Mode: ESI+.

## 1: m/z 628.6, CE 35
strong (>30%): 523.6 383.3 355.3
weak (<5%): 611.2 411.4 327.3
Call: Best ion formula, uncertain: C37H74NO6+. tR 99.9 min.

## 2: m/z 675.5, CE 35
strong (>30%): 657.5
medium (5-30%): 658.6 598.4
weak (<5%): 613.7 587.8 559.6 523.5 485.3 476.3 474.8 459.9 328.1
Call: Likely inorganic or metal-containing ion. tR 99.9 min.

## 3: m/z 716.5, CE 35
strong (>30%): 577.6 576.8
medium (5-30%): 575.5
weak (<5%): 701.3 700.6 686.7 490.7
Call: A weak lead: PE 34:2, C39H74NO8P, [M+H]+. A better scan would help confirm this. tR 100.0 min.

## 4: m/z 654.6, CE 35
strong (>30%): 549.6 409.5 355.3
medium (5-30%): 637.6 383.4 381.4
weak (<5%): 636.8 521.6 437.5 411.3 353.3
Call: Best ion formula, uncertain: C39H76NO6+. tR 100.0 min.

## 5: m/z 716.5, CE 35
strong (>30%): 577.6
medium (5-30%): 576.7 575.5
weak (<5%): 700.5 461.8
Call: Best ion formula, uncertain: C39H75NO8P+. tR 100.0 min.

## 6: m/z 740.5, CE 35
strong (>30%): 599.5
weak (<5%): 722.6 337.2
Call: Best ion formula, uncertain: C41H75NO8P+. A better scan would help confirm this. tR 100.2 min.

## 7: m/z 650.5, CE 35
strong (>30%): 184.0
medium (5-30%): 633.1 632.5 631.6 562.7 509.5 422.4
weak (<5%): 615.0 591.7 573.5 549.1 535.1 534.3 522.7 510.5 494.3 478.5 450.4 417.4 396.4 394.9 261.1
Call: Best ion formula, uncertain: C34H69NO8P+. tR 100.2 min.

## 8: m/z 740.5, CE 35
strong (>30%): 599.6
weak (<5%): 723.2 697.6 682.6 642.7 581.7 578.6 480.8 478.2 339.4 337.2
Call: Best ion formula, uncertain: C41H75NO8P+. A better scan would help confirm this. tR 100.2 min.

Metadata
Listed for the study as a whole: food metagenome, blank sample
Mass spectrometer: LTQ-FT (Thermo Fisher Scientific)
This injection: organism: food metagenome; food: Cheeses (processed)
Project: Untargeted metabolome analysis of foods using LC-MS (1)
